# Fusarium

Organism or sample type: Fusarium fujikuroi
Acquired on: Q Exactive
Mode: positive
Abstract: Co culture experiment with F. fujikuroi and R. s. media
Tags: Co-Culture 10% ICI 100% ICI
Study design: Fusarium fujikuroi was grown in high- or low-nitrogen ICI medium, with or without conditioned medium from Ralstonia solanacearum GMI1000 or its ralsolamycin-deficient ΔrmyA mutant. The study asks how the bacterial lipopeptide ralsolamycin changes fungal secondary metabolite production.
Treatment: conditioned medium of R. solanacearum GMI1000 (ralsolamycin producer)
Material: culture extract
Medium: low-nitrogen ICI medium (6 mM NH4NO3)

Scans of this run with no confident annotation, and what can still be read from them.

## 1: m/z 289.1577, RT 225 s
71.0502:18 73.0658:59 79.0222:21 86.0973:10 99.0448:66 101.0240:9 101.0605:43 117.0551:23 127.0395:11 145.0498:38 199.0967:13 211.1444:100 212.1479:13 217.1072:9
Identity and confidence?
Formula candidates: C13H25N2O3S+, score 0.57. The first would be C13H24N2O3S as [M+H]+. Under C13H25N2O3S+: peaks explained: 211.1444 C11H19N2O2+, 127.0395 C6H7O3+, 117.0551 C5H9O3+, 101.0605 C5H9O2+, 101.0240 C4H5O3+, 99.0448 C5H7O2+, 86.0973 C5H12N+, 79.0222 C2H7OS+, 73.0658 C4H9O+, 71.0502 C4H7O+. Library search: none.

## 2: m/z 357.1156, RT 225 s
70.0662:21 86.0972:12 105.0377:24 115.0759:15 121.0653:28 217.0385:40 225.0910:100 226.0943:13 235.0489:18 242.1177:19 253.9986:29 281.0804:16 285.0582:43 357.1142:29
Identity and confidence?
Reads as metal adduct ion.

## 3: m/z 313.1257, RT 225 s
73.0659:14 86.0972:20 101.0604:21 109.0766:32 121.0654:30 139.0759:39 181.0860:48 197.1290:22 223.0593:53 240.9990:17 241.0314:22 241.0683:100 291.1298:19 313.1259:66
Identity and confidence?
Small ions: 109.0766 C6H9N2+, 101.0604 C5H9O2+, 86.0972 C5H12N+, 73.0659 C4H9O+. Often a marker: 86.0972 (leucine or isoleucine immonium); isomers are possible. Formula: undetermined. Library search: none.

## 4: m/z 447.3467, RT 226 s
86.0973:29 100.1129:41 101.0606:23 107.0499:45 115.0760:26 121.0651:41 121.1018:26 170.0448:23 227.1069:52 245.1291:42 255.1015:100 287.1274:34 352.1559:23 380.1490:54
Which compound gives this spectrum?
Small ions: 121.1018 C9H13+, 115.0760 C6H11O2+, 107.0499 C7H7O+, 101.0606 C5H9O2+, 100.1129 C6H14N+, 86.0973 C5H12N+. Often a marker: 86.0973 (leucine or isoleucine immonium); isomers are possible. Formula: undetermined. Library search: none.

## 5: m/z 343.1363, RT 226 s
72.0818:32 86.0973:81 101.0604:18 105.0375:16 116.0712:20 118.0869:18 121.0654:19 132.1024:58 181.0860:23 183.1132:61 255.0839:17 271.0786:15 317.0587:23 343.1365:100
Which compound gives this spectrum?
Small ions: 132.1024 C6H14NO2+, 118.0869 C5H12NO2+, 116.0712 C5H10NO2+, 101.0604 C5H9O2+, 86.0973 C5H12N+, 72.0818 C4H10N+. Often a marker: 86.0973 (leucine or isoleucine immonium); isomers are possible. Formula: undetermined. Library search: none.

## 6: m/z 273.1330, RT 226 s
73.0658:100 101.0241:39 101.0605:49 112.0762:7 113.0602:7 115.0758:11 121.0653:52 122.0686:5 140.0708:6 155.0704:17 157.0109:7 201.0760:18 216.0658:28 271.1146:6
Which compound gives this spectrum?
Formula candidates: C13H21O6+, score 0.73. The first would be C13H20O6 as [M+H]+. Under C13H21O6+: assigned ions: 201.0760 C9H13O5+, 155.0704 C8H11O3+, 115.0758 C6H11O2+, 113.0602 C6H9O2+, 101.0605 C5H9O2+, 101.0241 C4H5O3+, 73.0658 C4H9O+. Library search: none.

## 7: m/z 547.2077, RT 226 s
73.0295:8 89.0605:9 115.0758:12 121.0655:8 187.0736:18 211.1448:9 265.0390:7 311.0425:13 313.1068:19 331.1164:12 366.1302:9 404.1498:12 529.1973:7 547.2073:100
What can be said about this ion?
Neutral losses: H2O to 529.1973. Small ions: 115.0758 C6H11O2+, 89.0605 C4H9O2+, 73.0295 C3H5O2+. Often a marker: 89.0605 (polyethylene glycol unit); isomers are possible. Formula candidates: C28H32N2NaO8+, score 0.10. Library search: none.

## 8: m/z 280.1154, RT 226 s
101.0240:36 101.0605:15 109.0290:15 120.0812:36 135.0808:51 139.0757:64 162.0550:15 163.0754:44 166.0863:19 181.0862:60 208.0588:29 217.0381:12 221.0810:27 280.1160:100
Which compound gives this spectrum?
Small ions: 120.0812 C8H10N+, 109.0290 C6H5O2+, 101.0605 C5H9O2+, 101.0240 C4H5O3+. Often a marker: 120.0812 (phenylalanine immonium); isomers are possible. Formula: undetermined. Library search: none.

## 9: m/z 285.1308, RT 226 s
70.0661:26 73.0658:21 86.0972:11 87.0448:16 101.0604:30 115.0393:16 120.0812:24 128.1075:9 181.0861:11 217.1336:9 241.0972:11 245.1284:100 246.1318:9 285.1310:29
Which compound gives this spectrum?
Small ions: 128.1075 C7H14NO+, 120.0812 C8H10N+, 115.0393 C5H7O3+, 101.0604 C5H9O2+, 87.0448 C4H7O2+, 73.0658 C4H9O+, 70.0661 C4H8N+. Often a marker: 120.0812 (phenylalanine immonium), 70.0661 (proline immonium); isomers are possible. Formula: undetermined. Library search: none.

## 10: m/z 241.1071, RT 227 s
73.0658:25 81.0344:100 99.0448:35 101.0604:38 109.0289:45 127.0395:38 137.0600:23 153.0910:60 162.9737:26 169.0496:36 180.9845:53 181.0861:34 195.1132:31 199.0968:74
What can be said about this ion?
Neutral losses: C2H2O to 199.0968, C2H4O2 to 181.0861. Small ions: 127.0395 C6H7O3+, 109.0289 C6H5O2+, 101.0604 C5H9O2+, 99.0448 C5H7O2+, 81.0344 C5H5O+, 73.0658 C4H9O+. Formula: undetermined. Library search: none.

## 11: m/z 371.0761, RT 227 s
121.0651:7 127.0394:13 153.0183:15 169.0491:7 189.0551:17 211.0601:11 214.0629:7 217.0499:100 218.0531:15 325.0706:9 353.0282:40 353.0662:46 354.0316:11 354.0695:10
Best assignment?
Neutral losses: H2O to 353.0662. Small ions: 127.0394 C6H7O3+. Formula: undetermined. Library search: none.

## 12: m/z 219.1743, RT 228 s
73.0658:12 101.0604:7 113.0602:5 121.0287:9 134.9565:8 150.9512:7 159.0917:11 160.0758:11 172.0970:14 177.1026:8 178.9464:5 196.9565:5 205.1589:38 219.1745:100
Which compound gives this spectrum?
Small ions: 73.0658 C4H9O+. Formula: undetermined. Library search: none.

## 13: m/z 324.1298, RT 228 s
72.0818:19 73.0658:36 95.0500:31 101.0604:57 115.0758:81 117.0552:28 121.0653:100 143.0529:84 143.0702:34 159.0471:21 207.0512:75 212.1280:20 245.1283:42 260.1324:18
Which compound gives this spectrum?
Small ions: 117.0552 C5H9O3+, 115.0758 C6H11O2+, 101.0604 C5H9O2+, 95.0500 C6H7O+, 73.0658 C4H9O+, 72.0818 C4H10N+. Formula candidates: C13H26NO4S2+, score 0.19. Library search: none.

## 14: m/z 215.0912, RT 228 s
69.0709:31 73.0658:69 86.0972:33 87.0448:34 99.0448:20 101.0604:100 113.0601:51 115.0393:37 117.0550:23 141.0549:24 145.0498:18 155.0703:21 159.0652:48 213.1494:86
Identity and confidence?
Neutral losses: C2H4O2 to 155.0703. Small ions: 117.0550 C5H9O3+, 115.0393 C5H7O3+, 113.0601 C6H9O2+, 101.0604 C5H9O2+, 99.0448 C5H7O2+, 87.0448 C4H7O2+, 73.0658 C4H9O+, 69.0709 C5H9+. Formula: undetermined. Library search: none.

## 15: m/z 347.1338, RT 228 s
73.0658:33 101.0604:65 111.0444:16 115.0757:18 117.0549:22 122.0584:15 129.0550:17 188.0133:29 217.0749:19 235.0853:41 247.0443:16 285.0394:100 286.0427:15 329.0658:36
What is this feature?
Small ions: 129.0550 C6H9O3+, 117.0549 C5H9O3+, 115.0757 C6H11O2+, 101.0604 C5H9O2+, 73.0658 C4H9O+. Formula: undetermined. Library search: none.

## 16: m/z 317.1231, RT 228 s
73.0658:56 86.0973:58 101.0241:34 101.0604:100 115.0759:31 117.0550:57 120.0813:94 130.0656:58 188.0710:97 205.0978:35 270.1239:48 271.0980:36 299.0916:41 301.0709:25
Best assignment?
Small ions: 130.0656 C9H8N+, 120.0813 C8H10N+, 117.0550 C5H9O3+, 115.0759 C6H11O2+, 101.0604 C5H9O2+, 101.0241 C4H5O3+, 86.0973 C5H12N+, 73.0658 C4H9O+. Often a marker: 130.0656 (indole methylene), 120.0813 (phenylalanine immonium), 86.0973 (leucine or isoleucine immonium); isomers are possible. Formula: undetermined. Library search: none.

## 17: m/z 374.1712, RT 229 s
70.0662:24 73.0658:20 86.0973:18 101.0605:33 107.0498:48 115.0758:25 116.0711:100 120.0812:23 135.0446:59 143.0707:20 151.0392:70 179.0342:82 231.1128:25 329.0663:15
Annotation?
Best ion formula, uncertain: C19H24N3O5+.
Peak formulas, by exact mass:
- 231.1128 C13H15N2O2+
- 179.0342 C9H7O4+
- 151.0392 C8H7O3+
- 143.0707 C7H11O3+
- 135.0446 C8H7O2+
- 120.0812 C8H10N+
- 116.0711 C5H10NO2+
- 115.0758 C6H11O2+
- 107.0498 C7H7O+
- 101.0605 C5H9O2+
- 86.0973 C5H12N+
- 73.0658 C4H9O+
- 70.0662 C4H8N+

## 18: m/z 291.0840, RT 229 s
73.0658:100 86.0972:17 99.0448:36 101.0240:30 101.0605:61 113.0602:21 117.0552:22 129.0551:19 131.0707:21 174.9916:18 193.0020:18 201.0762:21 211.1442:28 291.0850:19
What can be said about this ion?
Small ions: 131.0707 C6H11O3+, 129.0551 C6H9O3+, 117.0552 C5H9O3+, 113.0602 C6H9O2+, 101.0605 C5H9O2+, 101.0240 C4H5O3+, 99.0448 C5H7O2+, 86.0972 C5H12N+, 73.0658 C4H9O+. Often a marker: 86.0972 (leucine or isoleucine immonium); isomers are possible. Formula: undetermined. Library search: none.

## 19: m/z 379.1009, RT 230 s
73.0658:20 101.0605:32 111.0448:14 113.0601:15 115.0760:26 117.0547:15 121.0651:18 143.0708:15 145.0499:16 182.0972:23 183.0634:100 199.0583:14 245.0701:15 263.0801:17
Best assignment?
Small ions: 143.0708 C7H11O3+, 117.0547 C5H9O3+, 115.0760 C6H11O2+, 113.0601 C6H9O2+, 111.0448 C6H7O2+, 101.0605 C5H9O2+, 73.0658 C4H9O+. Formula: undetermined. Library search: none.

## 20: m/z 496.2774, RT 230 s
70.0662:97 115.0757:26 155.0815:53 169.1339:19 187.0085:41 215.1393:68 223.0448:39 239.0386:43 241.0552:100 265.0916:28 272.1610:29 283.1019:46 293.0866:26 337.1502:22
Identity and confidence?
Small ions: 70.0662 C4H8N+. Often a marker: 70.0662 (proline immonium); isomers are possible. Formula: undetermined. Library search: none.

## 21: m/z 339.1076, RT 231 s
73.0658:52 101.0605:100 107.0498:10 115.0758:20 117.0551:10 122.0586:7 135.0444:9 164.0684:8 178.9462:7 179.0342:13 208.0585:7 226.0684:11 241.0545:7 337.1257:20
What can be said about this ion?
Best ion formula, uncertain: C16H19O8+. Another ion of the same compound would help confirm this.
Peak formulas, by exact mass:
- 179.0342 C9H7O4+
- 135.0444 C8H7O2+
- 117.0551 C5H9O3+
- 115.0758 C6H11O2+
- 107.0498 C7H7O+
- 101.0605 C5H9O2+
- 73.0658 C4H9O+

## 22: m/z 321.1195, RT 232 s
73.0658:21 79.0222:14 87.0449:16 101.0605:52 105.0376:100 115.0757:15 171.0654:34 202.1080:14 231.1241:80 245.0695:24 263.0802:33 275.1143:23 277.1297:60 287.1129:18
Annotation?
Neutral losses: CO2 to 277.1297, CH2O2 to 275.1143. Small ions: 101.0605 C5H9O2+, 87.0449 C4H7O2+, 73.0658 C4H9O+. Formula: undetermined. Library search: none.

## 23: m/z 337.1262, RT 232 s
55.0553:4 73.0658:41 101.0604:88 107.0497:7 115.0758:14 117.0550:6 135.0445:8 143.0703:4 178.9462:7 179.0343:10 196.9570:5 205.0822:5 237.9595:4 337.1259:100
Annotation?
Small ions: 117.0550 C5H9O3+, 115.0758 C6H11O2+, 107.0497 C7H7O+, 101.0604 C5H9O2+, 73.0658 C4H9O+. Formula candidates: C17H21O7+, score 0.12. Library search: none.

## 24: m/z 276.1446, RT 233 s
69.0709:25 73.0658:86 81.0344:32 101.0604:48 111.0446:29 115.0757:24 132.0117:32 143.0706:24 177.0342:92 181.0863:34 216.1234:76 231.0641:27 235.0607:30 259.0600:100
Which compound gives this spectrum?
Neutral losses: C2H4O2 to 216.1234, C8H13NO5 to 73.0658. Small ions: 115.0757 C6H11O2+, 111.0446 C6H7O2+, 101.0604 C5H9O2+, 81.0344 C5H5O+, 73.0658 C4H9O+, 69.0709 C5H9+. Formula: undetermined. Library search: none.

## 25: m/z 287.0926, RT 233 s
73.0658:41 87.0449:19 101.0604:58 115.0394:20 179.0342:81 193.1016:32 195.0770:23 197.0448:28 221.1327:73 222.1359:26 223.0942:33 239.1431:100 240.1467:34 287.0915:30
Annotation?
Small ions: 115.0394 C5H7O3+, 101.0604 C5H9O2+, 87.0449 C4H7O2+, 73.0658 C4H9O+. Formula: undetermined. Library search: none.

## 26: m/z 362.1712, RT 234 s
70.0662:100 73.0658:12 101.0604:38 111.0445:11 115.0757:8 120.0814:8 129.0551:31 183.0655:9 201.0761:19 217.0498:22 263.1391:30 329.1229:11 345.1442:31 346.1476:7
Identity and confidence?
Likely formula C18H23N3O5 ([M+H]+, ion C18H24N3O5+).
Peak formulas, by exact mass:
- 345.1442 C18H21N2O5+
- 263.1391 C14H19N2O3+
- 217.0498 C12H9O4+
- 201.0761 C9H13O5+
- 183.0655 C9H11O4+
- 129.0551 C6H9O3+
- 120.0814 C8H10N+
- 115.0757 C6H11O2+
- 111.0445 C6H7O2+
- 101.0604 C5H9O2+
- 73.0658 C4H9O+
- 70.0662 C4H8N+

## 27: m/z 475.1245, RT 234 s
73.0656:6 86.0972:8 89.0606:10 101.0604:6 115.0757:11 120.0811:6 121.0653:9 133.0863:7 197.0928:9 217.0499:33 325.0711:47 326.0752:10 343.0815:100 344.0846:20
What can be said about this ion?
Small ions: 133.0863 C6H13O3+, 120.0811 C8H10N+, 115.0757 C6H11O2+, 101.0604 C5H9O2+, 89.0606 C4H9O2+, 86.0972 C5H12N+, 73.0656 C4H9O+. Formula: undetermined. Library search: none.

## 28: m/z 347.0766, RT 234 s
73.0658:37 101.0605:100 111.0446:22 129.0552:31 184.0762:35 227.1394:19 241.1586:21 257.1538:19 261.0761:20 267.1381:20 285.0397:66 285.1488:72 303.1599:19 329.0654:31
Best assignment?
Neutral losses: C3H2O3 to 261.0761. Small ions: 129.0552 C6H9O3+, 111.0446 C6H7O2+, 101.0605 C5H9O2+, 73.0658 C4H9O+. Formula: undetermined. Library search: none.

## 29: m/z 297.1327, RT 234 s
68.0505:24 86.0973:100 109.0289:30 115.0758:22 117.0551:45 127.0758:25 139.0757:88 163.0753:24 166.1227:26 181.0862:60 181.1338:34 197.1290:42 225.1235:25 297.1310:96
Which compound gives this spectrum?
Small ions: 127.0758 C7H11O2+, 117.0551 C5H9O3+, 115.0758 C6H11O2+, 109.0289 C6H5O2+, 86.0973 C5H12N+, 68.0505 C4H6N+. Often a marker: 86.0973 (leucine or isoleucine immonium); isomers are possible. Formula: undetermined. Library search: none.
